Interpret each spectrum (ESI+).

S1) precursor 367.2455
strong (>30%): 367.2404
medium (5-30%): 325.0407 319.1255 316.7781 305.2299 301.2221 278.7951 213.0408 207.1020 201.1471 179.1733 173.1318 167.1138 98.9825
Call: The ion is C19H36NaO5+. This ion alone may not settle the call. Some main peaks are unassigned, so the spectrum may be mixed. RT = 7.1 min

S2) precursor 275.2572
strong (>30%): 275.2574 [C16H35O3+ (precursor)] 107.0691 [C4H11O3+] 89.0594
medium (5-30%): 184.1777 169.1915 127.1471 [C9H19+] 109.0717 99.1330 85.0998 [C6H13+]
weak (<5%): 150.1029 113.1270 112.1382 107.1166
Call: [M+H]+ of C16H34O3; probably 2-(2-dodecoxyethoxy)ethanol, CCCCCCCCCCCCOCCOCCO or a near isomer. RT = 6.7 min.
Ranked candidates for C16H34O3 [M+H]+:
  2-(2-dodecoxyethoxy)ethanol, CCCCCCCCCCCCOCCOCCO (78%)
  none of these (22%)

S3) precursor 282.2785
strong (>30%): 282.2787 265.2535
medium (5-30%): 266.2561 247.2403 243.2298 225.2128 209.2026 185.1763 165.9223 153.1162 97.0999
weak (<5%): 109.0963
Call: Ion formula probably C18H36NO+. RT = 7.3 min

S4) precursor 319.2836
strong (>30%): 319.2838 [C18H39O4+ (precursor)] 151.0957 [C6H15O4+] 133.0856 89.0593
medium (5-30%): 301.2134 257.2444 [C16H33O2+ (loss of C2H6O2)] 215.0876 169.1929 [C12H25+] 153.1015 152.0982 107.0705 [C4H11O3+] 99.1197 85.1020 [C6H13+]
weak (<5%): 134.0883
Call: [M+H]+ of C18H38O4; a weak lead is Triethylene Glycol Monododecyl Ether, CCCCCCCCCCCCOCCOCCOCCO or something close to it. RT = 6.7 min.
Ranked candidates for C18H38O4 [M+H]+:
  Triethylene Glycol Monododecyl Ether, CCCCCCCCCCCCOCCOCCOCCO (68%)
  none of these (32%)

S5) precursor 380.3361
strong (>30%): 364.3142 363.3097 [C20H43O5+ (loss of NH3)]
medium (5-30%): 195.1236 [C8H19O5+] 133.0832
weak (<5%): 380.3372 [C20H46NO5+ (precursor)] 363.3830 319.2780 257.2433 177.1103 151.0907 141.0953 133.1031 113.1340 89.0555
Call: [M+NH4]+ of C20H42O5; a weak lead is 3,6,9,12-Tetraoxatetracosan-1-ol, CCCCCCCCCCCCOCCOCCOCCOCCO or something close to it. A better scan would help confirm this. RT = 6.7 min.
Ranked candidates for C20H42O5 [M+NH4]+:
  3,6,9,12-Tetraoxatetracosan-1-ol, CCCCCCCCCCCCOCCOCCOCCOCCO (58%)
  2-[2-[2-[2-(10-methylundecoxy)ethoxy]ethoxy]ethoxy]ethanol, CC(C)CCCCCCCCCOCCOCCOCCOCCO (6%)
  2-[2-[2-[2-(3-methylundecoxy)ethoxy]ethoxy]ethoxy]ethanol, CCCCCCCCC(C)CCOCCOCCOCCOCCO (3%)
  2-[2-[2-[2-(9-methylundecoxy)ethoxy]ethoxy]ethoxy]ethanol, CCC(C)CCCCCCCCOCCOCCOCCOCCO (3%)
  none of these (30%)

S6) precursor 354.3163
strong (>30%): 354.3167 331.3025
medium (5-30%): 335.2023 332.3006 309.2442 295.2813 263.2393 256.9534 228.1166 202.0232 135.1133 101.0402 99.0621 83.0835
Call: Ion formula probably C23H41NNa+. This ion alone may not settle the call. Some main peaks are unassigned, so the spectrum may be mixed. RT = 6.9 min

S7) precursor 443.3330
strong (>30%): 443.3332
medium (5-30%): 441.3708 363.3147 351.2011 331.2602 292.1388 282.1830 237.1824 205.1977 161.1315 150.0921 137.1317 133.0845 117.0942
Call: Ion formula probably C23H48NaO6+. This ion alone may not settle the call. RT = 6.8 min

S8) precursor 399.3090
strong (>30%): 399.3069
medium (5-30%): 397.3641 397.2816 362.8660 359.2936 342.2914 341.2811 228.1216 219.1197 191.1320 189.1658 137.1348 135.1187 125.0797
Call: Ion formula probably C21H44NaO5+. This ion alone may not settle the call. RT = 6.8 min

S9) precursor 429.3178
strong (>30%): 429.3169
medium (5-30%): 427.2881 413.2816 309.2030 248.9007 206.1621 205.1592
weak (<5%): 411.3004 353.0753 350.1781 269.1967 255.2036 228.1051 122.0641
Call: Ion formula probably C22H46NaO6+. This ion alone may not settle the call. RT = 6.8 min

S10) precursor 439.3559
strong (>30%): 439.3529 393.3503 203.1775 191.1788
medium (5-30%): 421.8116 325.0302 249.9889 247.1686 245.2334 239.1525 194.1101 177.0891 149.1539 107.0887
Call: The ion is C30H47O2+. RT = 7.1 min

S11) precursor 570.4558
strong (>30%): 570.4570 [C29H64NO9+ (precursor)] 371.2253 [C16H35O9+]
medium (5-30%): 553.4335 [C29H61O9+ (loss of NH3)] 372.2338 177.1111 [C8H17O4+] 133.0868 [C6H13O3+]
weak (<5%): 568.6931 568.4833 554.4519 373.2282 327.1996 [C14H31O8+] 283.1737 [C12H27O7+] 178.1154 89.0650
Call: Ion formula probably C29H64NO9+. RT = 6.9 min.
Ranked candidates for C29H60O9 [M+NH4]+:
  CCCCCCCCCCCC(C)OCCOCCOCCOCCOCCOCCOCCOCCO (26%)
  CCCCCCCCCCC(CC)OCCOCCOCCOCCOCCOCCOCCOCCO (in silico) (3%)
  none of these (71%)

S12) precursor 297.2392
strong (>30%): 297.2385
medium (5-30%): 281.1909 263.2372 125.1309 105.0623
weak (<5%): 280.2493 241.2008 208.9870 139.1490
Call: Ion formula probably C16H34NaO3+. This ion alone may not settle the call. RT = 6.8 min

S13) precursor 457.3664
strong (>30%): 457.3649 [C30H49O3+ (precursor)] 439.3552 [C30H47O2+ (loss of H2O)]
medium (5-30%): 440.3619 249.1814 235.1697 [C15H23O2+] 233.1879 [C16H25O+] 223.1703 [C14H23O2+] 221.1912 [C15H25O+] 203.1797 [C15H23+] 201.1649 [C15H21+] 191.1775 [C14H23+] 189.1638 [C14H21+] 147.1145 121.1015 [C9H13+]
Call: Ion C30H49O3+, likely [M+H]+ of C30H48O3; structure open. RT = 7.3 min.
Ranked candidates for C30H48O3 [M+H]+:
  C=C(C)C1CCC2(C)C(CCC3C4C5OCC4(CCC5(C)C)CCC32C)C1(C)CCC(=O)O (6%)
  C=C(C)C1CCC(C)(C2CCC3(C)C2CCC2C(C)(CCC(=O)O)C(C(=C)C)CCC23C)O1 (6%)
  none of these (88%)

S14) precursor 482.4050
strong (>30%): 482.4071 [C25H56NO7+ (precursor)] 283.1742 [C12H27O7+]
medium (5-30%): 465.3802 [C25H53O7+ (loss of NH3)] 284.1831 195.1219 [C8H19O5+] 177.1111 133.0876 89.0598
weak (<5%): 473.3469 466.3748 234.1631 228.1342 228.1173 214.0873
Call: Ion C25H56NO7+, likely [M+NH4]+ of C25H52O7; structure open. RT = 7.0 min.
Ranked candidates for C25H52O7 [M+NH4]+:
  CCCCCCCCCCCCCOCCOCCOCCOCCOCCOCCO (22%)
  CCCCCCCCCCCC(C)OCCOCCOCCOCCOCCOCCO (in silico) (10%)
  none of these (68%)

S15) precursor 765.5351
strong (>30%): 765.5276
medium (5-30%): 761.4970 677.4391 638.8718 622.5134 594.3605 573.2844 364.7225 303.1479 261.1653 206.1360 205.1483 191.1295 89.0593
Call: Ion formula probably C38H78NaO13+. This ion alone may not settle the call. RT = 7.2 min

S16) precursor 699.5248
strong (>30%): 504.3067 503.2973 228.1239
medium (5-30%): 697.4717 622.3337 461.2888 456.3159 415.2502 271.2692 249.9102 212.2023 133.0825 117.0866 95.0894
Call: Ion formula probably C36H75O12+. This ion alone may not settle the call. Some main peaks are unassigned, so the spectrum may be mixed. RT = 7.2 min

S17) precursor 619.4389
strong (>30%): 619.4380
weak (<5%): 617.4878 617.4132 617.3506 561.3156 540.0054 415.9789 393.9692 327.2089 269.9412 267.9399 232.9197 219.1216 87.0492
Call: The ion is C31H64NaO10+. This ion alone may not settle the call. RT = 7.0 min

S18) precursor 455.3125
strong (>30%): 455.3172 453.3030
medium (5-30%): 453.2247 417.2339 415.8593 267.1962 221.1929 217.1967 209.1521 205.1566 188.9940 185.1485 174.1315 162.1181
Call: Ion formula probably C29H43O4+. A better scan would help confirm this. Some main peaks are unassigned, so the spectrum may be mixed. RT = 6.9 min

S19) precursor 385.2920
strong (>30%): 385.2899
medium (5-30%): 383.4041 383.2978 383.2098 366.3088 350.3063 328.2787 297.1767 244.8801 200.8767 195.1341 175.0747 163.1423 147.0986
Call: Ion formula probably C20H42NaO5+. This ion alone may not settle the call. RT = 6.8 min

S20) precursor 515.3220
strong (>30%): 435.3679 [C24H51O6+ (loss of SO3)]
medium (5-30%): 512.8464 461.9821 436.3745 349.3185 301.2293 285.2796 [C18H37O2+] 266.1955 239.1500 [C10H23O6+] 229.2166 [C14H29O2+] 193.1510 173.0619 [C8H13O2S+] 133.0836 89.0616
Call: [M+H]+ of C24H50O9S; a weak lead is CCCCCCCCCCCCCCOCCOCCOCCOCCOCCOS(=O)(=O)O or something close to it. A better scan would help confirm this. RT = 7.2 min.
Ranked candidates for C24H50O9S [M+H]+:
  CCCCCCCCCCCCCCOCCOCCOCCOCCOCCOS(=O)(=O)O (55%)
  none of these (45%)

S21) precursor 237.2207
strong (>30%): 237.2193 [C16H29O+ (precursor)] 219.2109 [C16H27+ (loss of H2O)]
medium (5-30%): 220.2139 199.9408 178.0569 177.1590 124.1204 111.0760 109.1014 [C8H13+] 97.1003 [C7H13+] 91.0551 [C7H7+]
Call: Ion formula probably C16H29O+. RT = 7.2 min.
Ranked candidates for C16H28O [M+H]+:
  C=C(C)C1CC2(CCCC(C)C2)OC1C(C)C (20%)
  none of these (80%)

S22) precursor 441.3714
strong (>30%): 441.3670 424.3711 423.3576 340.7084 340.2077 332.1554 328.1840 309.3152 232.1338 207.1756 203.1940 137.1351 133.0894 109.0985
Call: The ion is C30H49O2+. RT = 6.8 min

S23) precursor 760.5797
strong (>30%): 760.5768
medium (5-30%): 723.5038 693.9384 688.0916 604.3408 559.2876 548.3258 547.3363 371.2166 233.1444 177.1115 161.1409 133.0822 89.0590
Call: Ion formula probably C38H82NO13+. A better scan would help confirm this. RT = 7.2 min

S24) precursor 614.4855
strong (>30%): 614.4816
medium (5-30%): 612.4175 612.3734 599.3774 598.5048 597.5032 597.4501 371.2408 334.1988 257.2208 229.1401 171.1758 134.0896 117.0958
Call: The ion is C31H68NO10+. A better scan would help confirm this. RT = 7.0 min

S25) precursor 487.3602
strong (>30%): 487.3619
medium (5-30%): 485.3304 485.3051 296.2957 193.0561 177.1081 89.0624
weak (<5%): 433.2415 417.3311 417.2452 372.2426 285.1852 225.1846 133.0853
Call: The ion is C25H52NaO7+. This ion alone may not settle the call. RT = 7.0 min

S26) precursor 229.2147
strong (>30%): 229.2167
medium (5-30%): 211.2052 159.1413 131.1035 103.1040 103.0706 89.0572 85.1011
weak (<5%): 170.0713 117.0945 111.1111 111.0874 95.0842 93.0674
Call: Ion C14H29O2+, likely [M+H]+ of C14H28O2; structure open. RT = 7.0 min

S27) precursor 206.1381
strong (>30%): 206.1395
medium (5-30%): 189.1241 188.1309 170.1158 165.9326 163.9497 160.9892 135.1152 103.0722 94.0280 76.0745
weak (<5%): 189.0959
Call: The ion is C9H20NO4+. RT = 6.8 min

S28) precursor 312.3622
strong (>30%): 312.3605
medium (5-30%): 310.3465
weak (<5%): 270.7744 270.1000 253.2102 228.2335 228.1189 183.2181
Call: Ion formula probably C21H46N+. RT = 6.8 min

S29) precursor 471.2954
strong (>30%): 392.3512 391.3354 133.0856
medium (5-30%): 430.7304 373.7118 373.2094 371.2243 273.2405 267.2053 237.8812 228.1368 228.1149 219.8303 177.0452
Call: The ion is C22H47O8S+. A better scan would help confirm this. Some main peaks are unassigned, so the spectrum may be mixed. RT = 7.1 min

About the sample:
Mass spectrometer: maXis
Preparation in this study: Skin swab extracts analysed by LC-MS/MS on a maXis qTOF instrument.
Run type: pooled QC
Dataset: skin swabs
MassIVE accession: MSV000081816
